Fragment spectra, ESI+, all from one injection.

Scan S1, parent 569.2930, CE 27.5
67.0548 23 "C5H7+"; 81.0704 24 "C6H9+"; 91.0547 19 "C7H7+"; 93.0702 24 "C7H9+";
95.0858 21 "C7H11+"; 105.0338 58 "C7H5O+"; 119.0856 20 "C9H11+"; 153.0181 21 "C7H5O4+";
203.0525 21 "C6H12NaO6+"; 235.1329 25 "C14H19O3+"; 407.2395 21 "C21H36NaO6+"; 457.2048 38 "C20H34NaO10+";
471.2210 44 "C21H36NaO10+ (C6H10O lost)"; 569.2922 1000 "precursor"
Annotation?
Ion C27H46NaO11+, likely [M+Na]+ of C27H46O11; structure open.

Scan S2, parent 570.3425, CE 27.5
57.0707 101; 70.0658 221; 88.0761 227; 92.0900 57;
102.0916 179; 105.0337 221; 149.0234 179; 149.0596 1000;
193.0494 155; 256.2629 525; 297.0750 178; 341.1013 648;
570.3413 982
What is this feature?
Candidate ion formulas, none certain: C33H48NO7+, score 0.81. If C33H48NO7+: main product ions: 341.1013 C19H17O6+, 297.0750 C17H13O5+, 256.2629 C16H34NO+, 193.0494 C10H9O4+, 149.0596 C9H9O2+, 149.0234 C8H5O3+, 105.0337 C7H5O+, 102.0916 C5H12NO+, 88.0761 C4H10NO+, 70.0658 C4H8N+, 57.0707 C4H9+. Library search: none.

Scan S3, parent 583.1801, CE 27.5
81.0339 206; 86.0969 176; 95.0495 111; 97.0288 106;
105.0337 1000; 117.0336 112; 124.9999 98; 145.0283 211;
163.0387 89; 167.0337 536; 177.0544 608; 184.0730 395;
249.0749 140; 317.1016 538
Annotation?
Small ions: 97.0288 C5H5O2+, 95.0495 C6H7O+, 86.0969 C5H12N+, 81.0339 C5H5O+. No confident formula. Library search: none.

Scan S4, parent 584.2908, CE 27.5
70.0658 358; 85.0289 354 "C4H5O2+"; 95.0494 629 "C6H7O+"; 105.0701 370 "C8H9+";
107.0858 264 "C8H11+"; 110.0715 1000; 119.0854 352 "C9H11+"; 121.1014 297 "C9H13+";
131.0854 590 "C10H11+"; 147.1166 538 "C11H15+"; 189.1269 307 "C13H17O+"; 207.1378 495 "C13H19O2+";
225.1481 424 "C13H21O3+"; 243.1584 356
Annotation?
Composition C25H46NO14+; not identified further.

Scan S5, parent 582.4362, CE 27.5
67.0549 1000 "C5H7+"; 71.0497 255 "C4H7O+"; 79.0547 417 "C6H7+"; 81.0704 541 "C6H9+";
91.0546 324 "C7H7+"; 93.0701 475 "C7H9+"; 95.0858 422 "C7H11+"; 105.0700 193 "C8H9+";
107.0856 244 "C8H11+"; 109.1014 647 "C8H13+"; 119.0855 202 "C9H11+"; 121.1012 202 "C9H13+";
489.3558 708; 547.3971 357
Identity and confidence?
Ion C33H60NO7+, likely [M+NH4]+ of C33H56O7; structure open.

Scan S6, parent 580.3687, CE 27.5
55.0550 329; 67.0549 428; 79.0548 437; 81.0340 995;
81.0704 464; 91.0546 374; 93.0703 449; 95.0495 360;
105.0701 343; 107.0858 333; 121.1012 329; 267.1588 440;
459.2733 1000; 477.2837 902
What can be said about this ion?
Candidate ion formulas, none certain: C28H54NO11+, score 0.64. If C28H54NO11+: fragments: 477.2837 C27H41O7+, 267.1588 C15H23O4+, 121.1012 C9H13+, 107.0858 C8H11+, 105.0701 C8H9+, 95.0495 C6H7O+, 93.0703 C7H9+, 91.0546 C7H7+, 81.0704 C6H9+, 81.0340 C5H5O+, 79.0548 C6H7+, 67.0549 C5H7+, 55.0550 C4H7+. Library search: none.

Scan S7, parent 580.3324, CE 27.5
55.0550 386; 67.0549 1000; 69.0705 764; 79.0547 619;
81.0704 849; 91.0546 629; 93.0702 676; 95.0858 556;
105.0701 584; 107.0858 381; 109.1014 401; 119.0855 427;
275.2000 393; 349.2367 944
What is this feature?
Candidate ion formulas, none certain: C27H50NO12+, score 0.68. The first would be C27H46O12 as [M+NH4]+. If C27H50NO12+: fragment formulas: 275.2000 C18H27O2+, 119.0855 C9H11+, 109.1014 C8H13+, 107.0858 C8H11+, 105.0701 C8H9+, 95.0858 C7H11+, 93.0702 C7H9+, 91.0546 C7H7+, 81.0704 C6H9+, 79.0547 C6H7+, 69.0705 C5H9+, 67.0549 C5H7+, 55.0550 C4H7+. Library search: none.

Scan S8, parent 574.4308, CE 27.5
57.0707 627 "C4H9+"; 67.0549 504 "C5H7+"; 81.0704 429 "C6H9+"; 83.0497 526 "C5H7O+";
93.0703 444 "C7H9+"; 111.0443 1000 "C6H7O2+"; 153.1272 504 "C10H17O+"; 163.1118 560 "C11H15O+";
181.1220 717 "C11H17O2+"; 227.1276 533 "C12H19O4+"; 283.1535 882 "C15H23O5+"; 301.1640 515 "C15H25O6+";
313.2732 918 "C19H37O3+"; 539.3936 905 "C31H55O7+ (H2O + NH3 lost)"
Annotation?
Best ion formula, uncertain: C31H60NO8+.

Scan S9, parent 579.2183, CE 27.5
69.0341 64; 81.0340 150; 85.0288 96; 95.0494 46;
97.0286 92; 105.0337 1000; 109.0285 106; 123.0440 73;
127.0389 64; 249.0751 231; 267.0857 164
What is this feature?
Small ions: 127.0389 C6H7O3+, 123.0440 C7H7O2+, 109.0285 C6H5O2+, 97.0286 C5H5O2+, 85.0288 C4H5O2+, 81.0340 C5H5O+, 69.0341 C4H5O+. Candidate ion formulas, none certain: C27H35N2O12+, score 0.39. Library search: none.

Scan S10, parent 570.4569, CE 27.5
57.0707 760 "C4H9+"; 67.0549 146 "C5H7+"; 69.0704 152 "C5H9+"; 71.0862 581 "C5H11+";
81.0703 76 "C6H9+"; 85.1016 313 "C6H13+"; 89.0601 1000 "C4H9O2+"; 91.0549 78 "C7H7+";
92.0925 84; 95.0857 72 "C7H11+"; 133.0859 443 "C6H13O3+"; 177.1119 90 "C8H17O4+";
371.2270 170 "C16H35O9+"; 553.4276 271
Identity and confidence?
[M+NH4]+ of C29H60O9; a weak lead is CCCCCCCCCCCCCOCCOCCOCCOCCOCCOCCOCCOCCO or something close to it. Likely class: Organooxygen compounds.
Chance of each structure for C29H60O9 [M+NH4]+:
CCCCCCCCCCCCCOCCOCCOCCOCCOCCOCCOCCOCCO, p=0.41
CC(C)CCCCCCCCCCOCCOCCOCCOCCOCCOCCOCCOCCO, p=0.10
none of these, p=0.49

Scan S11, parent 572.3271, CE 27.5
69.0705 424 "C5H9+"; 81.0704 239 "C6H9+"; 85.0289 358 "C4H5O2+"; 85.0652 261 "C5H9O+";
95.0859 418 "C7H11+"; 105.0337 271 "C7H5O+"; 107.0858 260 "C8H11+"; 121.1012 389 "C9H13+";
135.1166 239 "C10H15+"; 137.1322 221 "C10H17+"; 177.1634 754 "C13H21+"; 195.1740 245 "C13H23O+";
213.1845 1000 "C13H25O2+"; 375.2369 497 "C19H35O7+"
Best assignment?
Ion C25H50NO13+, likely [M+NH4]+ of C25H46O13; structure open.

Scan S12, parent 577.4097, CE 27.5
55.0550 392 "C4H7+"; 67.0549 994 "C5H7+"; 79.0548 674 "C6H7+"; 81.0704 1000 "C6H9+";
91.0546 657 "C7H7+"; 93.0702 737 "C7H9+"; 95.0859 688 "C7H11+"; 105.0701 649 "C8H9+";
107.0857 380 "C8H11+"; 117.0699 359 "C9H9+"; 119.0854 498 "C9H11+"; 131.0854 334 "C10H11+";
527.3737 551 "C33H51O5+ (CH6O2 lost)"; 545.3818 393
Best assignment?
Ion C34H57O7+, likely [M+H]+ of C34H56O7; structure open.

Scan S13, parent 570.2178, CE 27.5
57.0343 56 "C3H5O+"; 61.0291 100 "C2H5O2+"; 69.0342 166 "C4H5O+"; 81.0340 88 "C5H5O+";
85.0289 821 "C4H5O2+"; 91.0546 1000 "C7H7+"; 97.0287 248 "C5H5O2+"; 105.0337 136 "C7H5O+";
107.0493 50 "C7H7O+"; 109.0286 82 "C6H5O2+"; 127.0389 157 "C6H7O3+"; 145.0494 211 "C6H9O4+";
163.0599 75 "C6H11O5+"
What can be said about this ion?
[M+NH4]+ of C26H32O13; a weak lead is O=C(OCc1ccccc1)c1ccccc1OC1OC(COC2OC(CO)C(O)C(O)C2O)C(O)C(O)C1O or something close to it.
Chance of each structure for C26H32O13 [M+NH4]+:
O=C(OCc1ccccc1)c1ccccc1OC1OC(COC2OC(CO)C(O)C(O)C2O)C(O)C(O)C1O, p=0.18
none of these, p=0.82

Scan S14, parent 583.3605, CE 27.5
67.0549 191 "C5H7+"; 79.0547 116 "C6H7+"; 81.0705 162 "C6H9+"; 91.0551 60 "C7H7+";
92.0900 213; 93.0702 124 "C7H9+"; 95.0861 143 "C7H11+"; 105.0701 41 "C8H9+";
119.0853 49 "C9H11+"; 133.1016 43 "C10H13+"; 145.1012 62 "C11H13+"; 249.1091 289 "C12H18NaO4+";
305.1353 69 "C15H22NaO5+"; 583.3580 1000 "precursor"
Best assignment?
Ion C33H52NaO7+, likely [M+Na]+ of C33H52O7; structure open.

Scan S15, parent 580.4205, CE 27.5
67.0549 843 "C5H7+"; 69.0705 447 "C5H9+"; 79.0548 615 "C6H7+"; 81.0704 874 "C6H9+";
93.0703 732 "C7H9+"; 95.0858 1000 "C7H11+"; 107.0858 523 "C8H11+"; 135.1167 801 "C10H15+";
145.1007 438 "C11H13+"; 163.1117 709 "C11H15O+"; 227.1274 740 "C12H19O4+"; 283.1533 779 "C15H23O5+";
337.2727 964; 545.3825 783 "C33H53O6+ (H2O + NH3 lost)"
Which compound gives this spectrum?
Best ion formula, uncertain: C33H58NO7+.

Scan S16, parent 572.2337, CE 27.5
81.0340 153 "C5H5O+"; 85.0289 130 "C4H5O2+"; 97.0287 90 "C5H5O2+"; 105.0337 1000 "C7H5O+";
109.0287 81 "C6H5O2+"; 119.0492 88 "C8H7O+"; 123.0440 119 "C7H7O2+"; 137.0595 318 "C8H9O2+";
147.0439 169 "C9H7O2+"; 177.0906 87 "C11H13O2+"; 179.0700 111 "C10H11O3+"; 249.0753 105 "C13H13O5+";
267.0857 143 "C13H15O6+"; 271.1174 114 "C13H19O6+"
What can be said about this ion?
Best ion formula, uncertain: C26H38NO13+.

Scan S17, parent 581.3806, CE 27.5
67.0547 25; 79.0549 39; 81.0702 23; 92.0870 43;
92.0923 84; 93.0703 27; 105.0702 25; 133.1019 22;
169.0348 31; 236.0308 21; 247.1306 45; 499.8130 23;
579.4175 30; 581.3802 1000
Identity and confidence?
Small ions: 133.1019 C10H13+, 105.0702 C8H9+, 93.0703 C7H9+, 81.0702 C6H9+, 79.0549 C6H7+, 67.0547 C5H7+. No confident formula. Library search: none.

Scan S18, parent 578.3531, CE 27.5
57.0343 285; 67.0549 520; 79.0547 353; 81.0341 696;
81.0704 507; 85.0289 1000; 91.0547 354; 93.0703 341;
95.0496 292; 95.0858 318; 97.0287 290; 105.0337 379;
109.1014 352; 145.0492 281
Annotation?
Candidate ion formulas, none certain: C28H52NO11+, score 0.67. If C28H52NO11+: peaks explained: 145.0492 C6H9O4+, 109.1014 C8H13+, 105.0337 C7H5O+, 97.0287 C5H5O2+, 95.0858 C7H11+, 95.0496 C6H7O+, 93.0703 C7H9+, 91.0547 C7H7+, 85.0289 C4H5O2+, 81.0704 C6H9+, 81.0341 C5H5O+, 79.0547 C6H7+, 67.0549 C5H7+, 57.0343 C3H5O+. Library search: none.

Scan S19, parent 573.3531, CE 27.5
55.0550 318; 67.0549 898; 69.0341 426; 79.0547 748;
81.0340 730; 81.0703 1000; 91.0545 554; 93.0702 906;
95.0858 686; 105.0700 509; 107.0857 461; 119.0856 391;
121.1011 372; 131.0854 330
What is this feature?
Small ions: 131.0854 C10H11+, 121.1011 C9H13+, 119.0856 C9H11+, 107.0857 C8H11+, 105.0700 C8H9+, 95.0858 C7H11+, 93.0702 C7H9+, 91.0545 C7H7+, 81.0703 C6H9+, 81.0340 C5H5O+, 79.0547 C6H7+, 69.0341 C4H5O+, 67.0549 C5H7+. Candidate ion formulas, none certain: C32H49N2O7+, score 0.45. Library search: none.

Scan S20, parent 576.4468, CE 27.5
57.0342 190 "C3H5O+"; 57.0706 535 "C4H9+"; 67.0548 213 "C5H7+"; 71.0861 307 "C5H11+";
81.0340 1000 "C5H5O+"; 81.0703 331 "C6H9+"; 83.0859 273 "C6H11+"; 91.0544 238 "C7H7+";
95.0493 262 "C6H7O+"; 95.0859 304 "C7H11+"; 193.1220 302 "C12H17O2+"; 267.1585 893 "C15H23O4+";
313.2732 906 "C19H37O3+"; 505.3883 756 "C31H53O5+ (H9NO3 lost)"
What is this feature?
Best ion formula, uncertain: C31H62NO8+.

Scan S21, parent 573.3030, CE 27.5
55.0550 64 "C4H7+"; 57.0343 92 "C3H5O+"; 57.0706 457 "C4H9+"; 67.0548 94 "C5H7+";
69.0705 86 "C5H9+"; 71.0861 291 "C5H11+"; 81.0704 124 "C6H9+"; 83.0860 77 "C6H11+";
85.1017 158 "C6H13+"; 95.0858 183 "C7H11+"; 98.9845 443 "H4O4P+"; 109.1014 74 "C8H13+";
155.0102 242 "C3H8O5P+"; 313.2731 1000 "C19H37O3+"
Which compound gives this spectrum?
Probably LPI 16:0, C25H49O12P, as [M+H]+.

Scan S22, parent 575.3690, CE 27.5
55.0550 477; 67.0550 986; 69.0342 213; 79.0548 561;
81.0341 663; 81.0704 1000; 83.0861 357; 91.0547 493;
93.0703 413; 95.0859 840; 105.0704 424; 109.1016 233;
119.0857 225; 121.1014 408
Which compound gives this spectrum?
Small ions: 121.1014 C9H13+, 119.0857 C9H11+, 109.1016 C8H13+, 105.0704 C8H9+, 95.0859 C7H11+, 93.0703 C7H9+, 91.0547 C7H7+, 83.0861 C6H11+, 81.0704 C6H9+, 81.0341 C5H5O+, 79.0548 C6H7+, 69.0342 C4H5O+. No confident formula. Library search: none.

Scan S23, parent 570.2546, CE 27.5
85.0289 61 "C4H5O2+"; 105.0337 63 "C7H5O+"; 129.0699 100 "C10H9+"; 131.0855 123 "C10H11+";
137.0597 75 "C8H9O2+"; 141.0697 73 "C11H9+"; 157.0646 89 "C11H9O+"; 159.0803 114 "C11H11O+";
167.0698 58 "C9H11O3+"; 174.0672 228 "C11H10O2+•"; 186.0672 52; 189.0907 373 "C12H13O2+";
201.0909 156 "C13H13O2+"; 219.1012 1000 "C13H15O3+"
Identity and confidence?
[M+NH4]+ of C27H36O12; a weak lead is COc1cc2c(cc1O)C(c1cc(OC)c(O)c(OC)c1)C(CO)C(COC1OC(CO)C(O)C(O)C1O)C2 or something close to it. Likely class: Lignan glycosides.
Chance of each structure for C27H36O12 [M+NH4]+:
5'-Methoxyisolariciresinol 3alpha-O-beta-glucopyranoside, COc1cc2c(cc1O)C(c1cc(OC)c(O)c(OC)c1)C(COC1OC(CO)C(O)C(O)C1O)C(CO)C2, p=0.07
COc1cc2c(cc1O)C(c1cc(OC)c(O)c(OC)c1)C(CO)C(COC1OC(CO)C(O)C(O)C1O)C2, p=0.06
none of these, p=0.87

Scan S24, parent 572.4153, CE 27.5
55.0550 327 "C4H7+"; 57.0707 731 "C4H9+"; 67.0548 340 "C5H7+"; 71.0862 331 "C5H11+";
81.0704 461 "C6H9+"; 83.0859 277 "C6H11+"; 91.0546 284 "C7H7+"; 93.0701 286 "C7H9+";
95.0857 317 "C7H11+"; 99.0079 285 "C4H3O3+"; 133.1011 520 "C10H13+"; 299.1485 927 "C15H23O6+";
313.2730 1000 "C19H37O3+"; 537.3775 636 "C31H53O7+ (H2O + NH3 lost)"
Identity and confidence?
Best ion formula, uncertain: C31H58NO8+.

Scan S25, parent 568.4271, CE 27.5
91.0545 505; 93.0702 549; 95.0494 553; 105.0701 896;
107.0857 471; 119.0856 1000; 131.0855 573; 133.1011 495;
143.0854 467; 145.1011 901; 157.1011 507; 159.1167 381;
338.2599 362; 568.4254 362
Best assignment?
Small ions: 159.1167 C12H15+, 157.1011 C12H13+, 145.1011 C11H13+, 143.0854 C11H11+, 133.1011 C10H13+, 131.0855 C10H11+, 119.0856 C9H11+, 107.0857 C8H11+, 105.0701 C8H9+, 95.0494 C6H7O+, 93.0702 C7H9+, 91.0545 C7H7+. Candidate ion formulas, none certain: C36H59NO2P+, score 0.15. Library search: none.

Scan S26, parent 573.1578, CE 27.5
69.0342 63 "C4H5O+"; 81.0340 62 "C5H5O+"; 81.0704 41 "C6H9+"; 85.0289 55 "C4H5O2+";
91.0547 45 "C7H7+"; 93.0704 43 "C7H9+"; 95.0495 59 "C6H7O+"; 105.0338 292 "C7H5O+";
106.0371 53; 137.0595 78 "C8H9O2+"; 307.0779 97; 363.1047 45 "C16H20NaO8+";
451.1205 528 "C19H24NaO11+"; 573.1569 1000 "precursor"
Which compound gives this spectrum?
[M+Na]+ of C26H30O13; a weak lead is O=C(OCC1OC(OCC2OC(OC(=O)c3ccccc3)C(O)C(O)C2O)C(O)C(O)C1O)c1ccccc1 or something close to it.
Chance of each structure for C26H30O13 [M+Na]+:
O=C(OCC1OC(OCC2OC(OC(=O)c3ccccc3)C(O)C(O)C2O)C(O)C(O)C1O)c1ccccc1, p=0.65
O=C(OCC1OC(OC2OC(COC(=O)c3ccccc3)C(O)C(O)C2O)C(O)C(O)C1O)c1ccccc1, p=0.04
none of these, p=0.31

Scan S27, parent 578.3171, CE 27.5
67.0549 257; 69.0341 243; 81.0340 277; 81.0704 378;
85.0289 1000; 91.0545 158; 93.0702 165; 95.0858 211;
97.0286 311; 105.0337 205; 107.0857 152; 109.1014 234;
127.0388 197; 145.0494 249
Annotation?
Candidate ion formulas, none certain: C27H48NO12+, score 0.79. The first would be C27H44O12 as [M+NH4]+. If C27H48NO12+: assigned ions: 145.0494 C6H9O4+, 127.0388 C6H7O3+, 109.1014 C8H13+, 107.0857 C8H11+, 105.0337 C7H5O+, 97.0286 C5H5O2+, 95.0858 C7H11+, 93.0702 C7H9+, 91.0545 C7H7+, 85.0289 C4H5O2+, 81.0704 C6H9+, 81.0340 C5H5O+, 69.0341 C4H5O+, 67.0549 C5H7+. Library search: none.

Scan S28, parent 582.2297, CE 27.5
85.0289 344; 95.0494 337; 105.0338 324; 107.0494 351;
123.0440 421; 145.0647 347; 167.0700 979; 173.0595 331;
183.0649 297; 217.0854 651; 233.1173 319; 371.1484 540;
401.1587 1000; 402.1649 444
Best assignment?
Small ions: 123.0440 C7H7O2+, 107.0494 C7H7O+, 95.0494 C6H7O+, 85.0289 C4H5O2+. Candidate ion formulas, none certain: C26H36N3O12+, score 0.23. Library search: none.

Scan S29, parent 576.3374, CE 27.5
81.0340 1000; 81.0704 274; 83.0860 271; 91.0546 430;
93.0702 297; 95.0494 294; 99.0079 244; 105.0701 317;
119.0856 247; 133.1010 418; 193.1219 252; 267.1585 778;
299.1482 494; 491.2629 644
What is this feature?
Candidate ion formulas, none certain: C28H50NO11+, score 0.73. If C28H50NO11+: peaks explained: 491.2629 C27H39O8+, 299.1482 C15H23O6+, 267.1585 C15H23O4+, 193.1219 C12H17O2+, 133.1010 C10H13+, 119.0856 C9H11+, 105.0701 C8H9+, 99.0079 C4H3O3+, 95.0494 C6H7O+, 93.0702 C7H9+, 91.0546 C7H7+, 83.0860 C6H11+, 81.0704 C6H9+, 81.0340 C5H5O+. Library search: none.

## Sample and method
Species named by the depositors: Prunus persica
Mass spectrometer: Q Exactive
Dataset: Reference metabolome of Prunus persica, several tissues, redundant spectra removed
